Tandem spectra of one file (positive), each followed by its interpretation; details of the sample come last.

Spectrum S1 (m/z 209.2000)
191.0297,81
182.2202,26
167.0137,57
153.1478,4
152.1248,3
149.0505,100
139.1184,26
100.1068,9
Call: Best ion formula, uncertain: C13H25N2+. This scan alone may not settle the call. Much of the strong signal is not assigned to this ion. It comes off at 31.9 min.

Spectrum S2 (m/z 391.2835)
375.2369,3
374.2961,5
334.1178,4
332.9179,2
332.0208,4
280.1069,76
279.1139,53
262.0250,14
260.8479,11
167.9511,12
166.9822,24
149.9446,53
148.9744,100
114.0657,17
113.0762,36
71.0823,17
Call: Best ion formula, uncertain: C24H39O4+. This scan alone may not settle the call. Much of the strong signal is not assigned to this ion. It comes off at 33.4 min.

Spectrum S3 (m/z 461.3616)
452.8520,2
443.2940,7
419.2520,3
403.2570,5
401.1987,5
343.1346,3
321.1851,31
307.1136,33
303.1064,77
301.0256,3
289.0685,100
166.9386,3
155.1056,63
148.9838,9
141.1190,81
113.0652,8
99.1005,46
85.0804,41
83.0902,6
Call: Best ion formula, uncertain: C29H49O4+. This scan alone may not settle the call. Much of the strong signal is not assigned to this ion. It comes off at 32.8 min.

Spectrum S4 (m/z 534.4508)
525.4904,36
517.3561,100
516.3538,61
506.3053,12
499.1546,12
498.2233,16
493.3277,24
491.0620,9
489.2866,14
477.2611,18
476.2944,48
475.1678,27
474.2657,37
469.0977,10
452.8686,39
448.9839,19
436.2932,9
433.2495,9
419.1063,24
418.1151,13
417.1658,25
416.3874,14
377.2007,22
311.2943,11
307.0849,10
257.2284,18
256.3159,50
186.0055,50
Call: Best ion formula, uncertain: C33H60NO4+. This scan alone may not settle the call. Much of the strong signal is not assigned to this ion. It comes off at 32.5 min.

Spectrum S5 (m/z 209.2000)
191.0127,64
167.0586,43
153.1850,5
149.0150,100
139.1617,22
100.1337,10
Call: Best ion formula, uncertain: C13H25N2+. This scan alone may not settle the call. Much of the strong signal is not assigned to this ion. It comes off at 33.1 min.

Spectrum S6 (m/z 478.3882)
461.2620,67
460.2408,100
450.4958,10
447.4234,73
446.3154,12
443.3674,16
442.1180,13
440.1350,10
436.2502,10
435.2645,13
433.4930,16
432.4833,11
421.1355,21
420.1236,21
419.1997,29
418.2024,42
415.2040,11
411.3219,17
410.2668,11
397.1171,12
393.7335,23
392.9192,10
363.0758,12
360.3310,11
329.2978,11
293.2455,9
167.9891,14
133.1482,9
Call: Best ion formula, uncertain: C29H52NO4+. Much of the strong signal is not assigned to this ion. It comes off at 32.3 min.

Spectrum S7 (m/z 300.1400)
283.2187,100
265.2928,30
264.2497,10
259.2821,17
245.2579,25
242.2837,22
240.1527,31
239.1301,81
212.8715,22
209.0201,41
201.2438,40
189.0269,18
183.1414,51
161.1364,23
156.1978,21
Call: Best ion formula, uncertain: C10H18N7O4+. It comes off at 33.1 min.

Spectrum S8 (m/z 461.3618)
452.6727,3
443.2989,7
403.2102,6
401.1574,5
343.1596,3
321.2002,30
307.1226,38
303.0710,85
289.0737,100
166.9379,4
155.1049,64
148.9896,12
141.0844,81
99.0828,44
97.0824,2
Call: Best ion formula, uncertain: C29H49O4+. This ion alone may not settle the call. Much of the strong signal is not assigned to this ion. It comes off at 32.3 min.

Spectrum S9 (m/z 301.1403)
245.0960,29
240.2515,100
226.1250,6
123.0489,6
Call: The ion is C16H22NaO4+. This scan alone may not settle the call. It comes off at 33.4 min.

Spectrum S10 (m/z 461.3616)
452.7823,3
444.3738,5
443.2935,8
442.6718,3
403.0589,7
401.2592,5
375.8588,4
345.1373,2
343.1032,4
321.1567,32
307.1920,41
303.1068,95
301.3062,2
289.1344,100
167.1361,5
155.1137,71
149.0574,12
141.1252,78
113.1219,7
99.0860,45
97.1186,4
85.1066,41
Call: Best ion formula, uncertain: C29H49O4+. This ion alone may not settle the call. Much of the strong signal is not assigned to this ion. It comes off at 33.3 min.

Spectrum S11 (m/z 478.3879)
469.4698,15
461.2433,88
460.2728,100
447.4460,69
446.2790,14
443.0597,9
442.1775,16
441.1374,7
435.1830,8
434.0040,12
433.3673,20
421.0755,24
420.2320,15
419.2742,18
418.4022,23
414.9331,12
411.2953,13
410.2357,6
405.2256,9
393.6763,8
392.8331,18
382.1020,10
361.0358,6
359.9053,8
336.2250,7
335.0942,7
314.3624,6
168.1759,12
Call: Best ion formula, uncertain: C29H52NO4+. Much of the strong signal is not assigned to this ion. It comes off at 33.2 min.

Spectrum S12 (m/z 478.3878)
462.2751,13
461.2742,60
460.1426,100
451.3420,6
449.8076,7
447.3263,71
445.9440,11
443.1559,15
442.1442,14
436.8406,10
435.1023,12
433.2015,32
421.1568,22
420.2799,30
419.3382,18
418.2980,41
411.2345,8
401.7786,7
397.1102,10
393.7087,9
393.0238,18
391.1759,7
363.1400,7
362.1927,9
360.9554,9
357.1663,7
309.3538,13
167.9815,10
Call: Best ion formula, uncertain: C29H52NO4+. This scan alone may not settle the call. Much of the strong signal is not assigned to this ion. It comes off at 32.0 min.

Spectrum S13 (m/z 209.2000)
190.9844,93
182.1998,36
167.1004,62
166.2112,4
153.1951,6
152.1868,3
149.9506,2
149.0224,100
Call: Likely siloxane background ion. This scan alone may not settle the call. Estimated probability 0.88. It comes off at 33.7 min.

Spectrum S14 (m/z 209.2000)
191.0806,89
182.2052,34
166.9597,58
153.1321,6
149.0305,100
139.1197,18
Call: Best ion formula, uncertain: C13H25N2+. This scan alone may not settle the call. Much of the strong signal is not assigned to this ion. It comes off at 32.3 min.

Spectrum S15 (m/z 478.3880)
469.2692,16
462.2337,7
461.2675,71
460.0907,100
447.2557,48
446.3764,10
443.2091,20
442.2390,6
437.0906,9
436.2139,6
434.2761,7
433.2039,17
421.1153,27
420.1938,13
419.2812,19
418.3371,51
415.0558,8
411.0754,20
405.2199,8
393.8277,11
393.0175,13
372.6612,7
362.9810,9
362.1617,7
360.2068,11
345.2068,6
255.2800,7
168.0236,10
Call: Best ion formula, uncertain: C29H52NO4+. Much of the strong signal is not assigned to this ion. It comes off at 32.7 min.

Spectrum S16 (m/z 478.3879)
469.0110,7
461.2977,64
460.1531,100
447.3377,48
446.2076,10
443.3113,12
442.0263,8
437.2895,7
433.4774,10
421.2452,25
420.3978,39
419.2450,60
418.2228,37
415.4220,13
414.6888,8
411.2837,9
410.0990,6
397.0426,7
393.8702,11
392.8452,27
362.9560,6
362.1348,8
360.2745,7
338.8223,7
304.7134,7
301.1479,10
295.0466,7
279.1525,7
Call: Best ion formula, uncertain: C29H52NO4+. Much of the strong signal is not assigned to this ion. It comes off at 33.7 min.

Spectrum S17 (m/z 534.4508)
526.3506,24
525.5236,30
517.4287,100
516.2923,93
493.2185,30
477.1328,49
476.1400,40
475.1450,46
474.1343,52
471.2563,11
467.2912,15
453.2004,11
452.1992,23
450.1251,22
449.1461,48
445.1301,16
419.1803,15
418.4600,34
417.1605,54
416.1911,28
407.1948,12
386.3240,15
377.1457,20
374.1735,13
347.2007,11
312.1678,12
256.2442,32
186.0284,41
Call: Best ion formula, uncertain: C33H60NO4+. It comes off at 32.2 min.

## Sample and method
Sample origin: Homo sapiens
Instrument: LTQ Velos ETD
This injection: clinical group: reference population, no known metabolic disease; method: LC-MS/MS lipidomics, positive mode; material: cerebrospinal fluid
Data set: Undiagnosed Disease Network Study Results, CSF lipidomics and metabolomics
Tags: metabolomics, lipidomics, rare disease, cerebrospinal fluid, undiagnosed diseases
